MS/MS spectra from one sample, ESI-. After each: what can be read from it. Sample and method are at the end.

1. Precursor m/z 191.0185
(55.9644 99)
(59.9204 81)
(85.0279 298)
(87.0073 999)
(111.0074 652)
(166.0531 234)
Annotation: The ion is C6H7O7-. A better scan would help confirm this. tR 23.4 min. Energy setting: 35.

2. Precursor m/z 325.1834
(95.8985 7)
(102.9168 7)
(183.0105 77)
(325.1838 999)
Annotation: C18H29O3S-; most likely C18H30O3S as [M-H]-. No structure assigned. tR 22.8 min. Energy setting: 35.

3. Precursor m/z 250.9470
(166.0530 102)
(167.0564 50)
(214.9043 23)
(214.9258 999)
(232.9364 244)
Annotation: Reads as inorganic or metal-containing ion. tR 22.9 min. Energy setting: 35.

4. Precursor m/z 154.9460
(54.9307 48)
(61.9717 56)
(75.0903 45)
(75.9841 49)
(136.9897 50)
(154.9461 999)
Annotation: Reads as inorganic or metal-containing ion. tR 23.1 min. Energy setting: 35.

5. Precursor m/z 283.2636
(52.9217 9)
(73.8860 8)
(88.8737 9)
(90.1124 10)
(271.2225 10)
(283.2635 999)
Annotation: The ion is C18H35O2-. tR 23.4 min. Energy setting: 35.

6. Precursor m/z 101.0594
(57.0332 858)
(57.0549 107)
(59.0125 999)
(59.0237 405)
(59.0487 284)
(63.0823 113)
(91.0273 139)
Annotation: Losses from the precursor: C3H6 to 59.0125. The spectrum may be mixed. tR 23.1 min. Energy setting: 35.

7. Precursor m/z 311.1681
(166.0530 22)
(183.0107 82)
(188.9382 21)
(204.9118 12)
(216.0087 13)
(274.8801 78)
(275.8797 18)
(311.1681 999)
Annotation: C17H27O3S-; most likely C17H28O3S as [M-H]-. No structure assigned. tR 22.8 min. Energy setting: 35.

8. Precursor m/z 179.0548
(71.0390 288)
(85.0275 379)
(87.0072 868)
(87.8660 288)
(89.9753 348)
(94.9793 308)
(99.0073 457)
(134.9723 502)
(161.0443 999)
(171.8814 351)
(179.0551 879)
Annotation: The ion is C6H11O6-. Some main peaks are unassigned, so the spectrum may be mixed. tR 23.2 min. Energy setting: 35.

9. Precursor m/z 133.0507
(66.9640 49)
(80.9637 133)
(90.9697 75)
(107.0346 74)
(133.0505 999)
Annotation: Ion formula probably C5H9O4-. tR 22.9 min. Energy setting: 35.

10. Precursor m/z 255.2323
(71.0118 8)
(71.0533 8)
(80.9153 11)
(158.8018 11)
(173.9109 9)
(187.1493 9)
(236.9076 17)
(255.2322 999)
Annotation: Ion formula probably C16H31O2-. tR 23.3 min. Energy setting: 35.

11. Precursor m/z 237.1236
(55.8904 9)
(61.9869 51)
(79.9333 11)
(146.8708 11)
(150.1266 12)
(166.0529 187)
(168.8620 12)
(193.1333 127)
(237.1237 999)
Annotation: Ion formula probably C12H17N2O3-. A better scan would help confirm this. tR 23.0 min. Energy setting: 35.

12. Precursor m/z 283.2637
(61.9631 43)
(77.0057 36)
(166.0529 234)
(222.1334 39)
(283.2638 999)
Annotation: Ion formula probably C18H35O2-. tR 22.5 min. Energy setting: 35.

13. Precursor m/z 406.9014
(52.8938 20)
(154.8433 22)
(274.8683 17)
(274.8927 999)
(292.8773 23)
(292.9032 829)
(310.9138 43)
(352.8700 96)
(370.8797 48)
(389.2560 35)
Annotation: Reads as inorganic or metal-containing ion. tR 23.0 min. Energy setting: 35.

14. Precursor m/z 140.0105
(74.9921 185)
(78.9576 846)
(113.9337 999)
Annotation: Reads as inorganic or metal-containing ion. The spectrum may be mixed. tR 23.3 min. Energy setting: 35.

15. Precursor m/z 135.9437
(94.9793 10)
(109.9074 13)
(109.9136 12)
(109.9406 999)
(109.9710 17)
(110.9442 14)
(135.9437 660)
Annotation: Reads as inorganic or metal-containing ion. A better scan would help confirm this. tR 23.1 min. Energy setting: 35.

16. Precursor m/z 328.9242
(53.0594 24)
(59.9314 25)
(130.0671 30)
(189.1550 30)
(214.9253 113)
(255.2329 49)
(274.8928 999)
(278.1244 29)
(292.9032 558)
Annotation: Reads as inorganic or metal-containing ion. tR 23.1 min. Energy setting: 35.

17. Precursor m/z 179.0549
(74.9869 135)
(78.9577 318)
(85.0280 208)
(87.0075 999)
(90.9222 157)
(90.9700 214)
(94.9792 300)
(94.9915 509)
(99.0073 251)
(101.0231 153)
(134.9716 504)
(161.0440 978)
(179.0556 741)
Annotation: The ion is C6H11O6-. tR 22.8 min. Energy setting: 35.

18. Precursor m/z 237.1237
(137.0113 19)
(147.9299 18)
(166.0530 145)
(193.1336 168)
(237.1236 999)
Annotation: Ion formula probably C12H17N2O3-. tR 22.6 min. Energy setting: 35.

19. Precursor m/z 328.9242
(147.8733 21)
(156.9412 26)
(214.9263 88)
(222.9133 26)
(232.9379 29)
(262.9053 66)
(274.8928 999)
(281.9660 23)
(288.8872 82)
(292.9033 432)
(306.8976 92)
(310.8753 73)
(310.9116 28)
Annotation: Reads as inorganic or metal-containing ion. tR 22.7 min. Energy setting: 35.

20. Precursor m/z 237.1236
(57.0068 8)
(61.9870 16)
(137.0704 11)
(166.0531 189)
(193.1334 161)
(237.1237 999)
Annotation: Ion formula probably C12H17N2O3-. A better scan would help confirm this. tR 23.4 min. Energy setting: 35.

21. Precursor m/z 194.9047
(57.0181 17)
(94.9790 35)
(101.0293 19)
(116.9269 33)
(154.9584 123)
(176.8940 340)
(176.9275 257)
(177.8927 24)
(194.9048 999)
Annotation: Reads as inorganic or metal-containing ion. tR 22.7 min. Energy setting: 35.

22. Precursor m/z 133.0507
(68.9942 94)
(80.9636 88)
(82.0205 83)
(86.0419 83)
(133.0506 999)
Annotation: Ion formula probably C5H9O4-. tR 23.3 min. Energy setting: 35.

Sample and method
Organism or sample type: Mus musculus
Acquired on: Thermo Q Exactive Orbitrap
Preparation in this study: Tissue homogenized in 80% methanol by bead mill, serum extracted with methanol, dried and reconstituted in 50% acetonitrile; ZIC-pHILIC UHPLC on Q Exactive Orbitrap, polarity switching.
Run details: health: normal pregnancy (euglycemic); treatment: 13C-glucose infusion of dam for 3 hours; time: embryonic day 15; material: fetal brain; genotype: wild type dam
Project: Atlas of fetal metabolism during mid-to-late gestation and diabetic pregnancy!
